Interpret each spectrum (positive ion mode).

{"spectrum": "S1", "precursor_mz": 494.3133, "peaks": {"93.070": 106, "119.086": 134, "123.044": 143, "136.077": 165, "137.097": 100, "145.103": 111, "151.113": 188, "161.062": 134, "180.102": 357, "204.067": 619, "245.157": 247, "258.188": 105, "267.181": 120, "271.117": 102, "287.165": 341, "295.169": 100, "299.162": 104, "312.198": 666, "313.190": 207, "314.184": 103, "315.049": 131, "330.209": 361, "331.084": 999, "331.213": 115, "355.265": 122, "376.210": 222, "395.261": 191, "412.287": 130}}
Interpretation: C27H44NO7+; most likely C27H43NO7 as [M+H]+. No structure assigned. A better scan would help confirm this. Estimated probability 0.81. Observed at 4.7 min.
Annotated peaks: 412.287 C26H38NO3+ (CH6O4 lost); 395.261 C26H35O3+ (CH9NO4 lost); 355.265 C24H35O2+; 330.209 C20H28NO3+; 287.165 C18H23O3+; 271.117 C13H19O6+; 267.181 C12H27O6+; 258.188 C17H24NO+; 204.067 C11H10NO3+; 180.102 C10H14NO2+; 151.113 C10H15O+; 145.103 C11H13+; 137.097 C9H13O+; 136.077 C8H10NO+; 123.044 C7H7O2+; 119.086 C9H11+; 93.070 C7H9+

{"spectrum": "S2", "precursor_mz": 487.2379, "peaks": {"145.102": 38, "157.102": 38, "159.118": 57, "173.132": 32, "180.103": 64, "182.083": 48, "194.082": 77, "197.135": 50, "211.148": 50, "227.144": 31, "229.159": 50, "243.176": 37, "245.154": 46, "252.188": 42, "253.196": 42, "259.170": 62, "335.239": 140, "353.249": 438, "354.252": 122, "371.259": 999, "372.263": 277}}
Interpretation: Ion formula probably C24H39O8S+. A better scan would help confirm this. Observed at 4.6 min.

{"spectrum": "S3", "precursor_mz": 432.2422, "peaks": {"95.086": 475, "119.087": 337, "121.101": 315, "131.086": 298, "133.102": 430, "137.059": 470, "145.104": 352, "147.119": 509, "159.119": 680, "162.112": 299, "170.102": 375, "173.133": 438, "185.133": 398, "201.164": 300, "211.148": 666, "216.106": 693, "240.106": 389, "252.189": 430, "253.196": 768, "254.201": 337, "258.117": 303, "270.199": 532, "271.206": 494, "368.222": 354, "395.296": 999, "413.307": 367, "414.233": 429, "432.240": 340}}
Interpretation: Ion formula probably C21H38NO6S+. A better scan would help confirm this. Estimated probability 0.72. Observed at 4.6 min.
Annotated peaks: 432.240 C21H38NO6S+ precursor; 414.233 C21H36NO5S+ (H2O lost); 271.206 C19H27O+; 258.117 C12H20NO3S+; 253.196 C19H25+; 240.106 C12H18NO2S+; 216.106 C10H18NO2S+; 211.148 C16H19+; 201.164 C15H21+; 185.133 C14H17+; 173.133 C13H17+; 170.102 C9H16NS+; 162.112 C7H16NO3+; 159.119 C12H15+; 147.119 C11H15+; 137.059 C8H9O2+; 133.102 C10H13+; 131.086 C10H11+; 121.101 C9H13+; 119.087 C9H11+; 95.086 C7H11+

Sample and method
Organism or sample type: Mus musculus
MS platform: maXis
Preparation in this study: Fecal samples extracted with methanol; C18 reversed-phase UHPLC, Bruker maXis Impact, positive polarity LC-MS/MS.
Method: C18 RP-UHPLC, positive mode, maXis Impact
Extract: methanol
Material: feces
Dataset: SEED Mouse Fecal
Keywords: mouse, fecal, SEED
